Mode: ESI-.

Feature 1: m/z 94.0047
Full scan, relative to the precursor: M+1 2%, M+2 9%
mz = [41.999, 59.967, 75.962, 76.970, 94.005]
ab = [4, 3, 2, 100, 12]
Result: Reads as inorganic or metal-containing ion. RT = 720 s Energy setting: 77.

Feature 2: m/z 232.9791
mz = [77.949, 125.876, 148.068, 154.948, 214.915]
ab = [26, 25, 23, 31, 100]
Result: Reads as inorganic or metal-containing ion. The spectrum may be mixed. RT = 721 s Energy setting: 77.

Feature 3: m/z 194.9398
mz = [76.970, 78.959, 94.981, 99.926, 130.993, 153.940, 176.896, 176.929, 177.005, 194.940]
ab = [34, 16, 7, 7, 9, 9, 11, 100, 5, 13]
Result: Reads as inorganic or metal-containing ion. RT = 720 s Energy setting: 77.

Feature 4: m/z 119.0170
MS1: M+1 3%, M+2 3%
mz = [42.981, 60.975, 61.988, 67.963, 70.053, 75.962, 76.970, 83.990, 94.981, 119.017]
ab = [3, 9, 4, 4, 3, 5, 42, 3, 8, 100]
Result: Reads as inorganic or metal-containing ion. RT = 720 s Energy setting: 77.

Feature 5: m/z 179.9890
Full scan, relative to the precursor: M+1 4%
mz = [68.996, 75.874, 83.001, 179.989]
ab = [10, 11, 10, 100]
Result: Ion formula probably C3F6NO-. This scan alone may not settle the call. RT = 720 s Energy setting: 77.

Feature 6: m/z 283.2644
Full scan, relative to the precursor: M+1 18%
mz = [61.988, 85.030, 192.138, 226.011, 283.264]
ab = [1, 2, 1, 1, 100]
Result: Ion formula probably C18H35O2-. RT = 719 s Energy setting: 77.

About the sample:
Organism: Mus musculus
Mass spectrometer: Thermo orbitrap exploris 240
Preparation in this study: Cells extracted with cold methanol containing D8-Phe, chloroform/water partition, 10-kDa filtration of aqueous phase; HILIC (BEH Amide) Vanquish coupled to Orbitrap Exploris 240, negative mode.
Sample: time: 6 h; material: differentiated brown adipocytes; treatment: 13C-labelled BCAA (Leu, Ile, Val) tracer; genotype: control (empty vector); chromatography: HILIC; ACQUITY UPLC BEH Amide (100 × 2.1mm, 1.7um)
Title: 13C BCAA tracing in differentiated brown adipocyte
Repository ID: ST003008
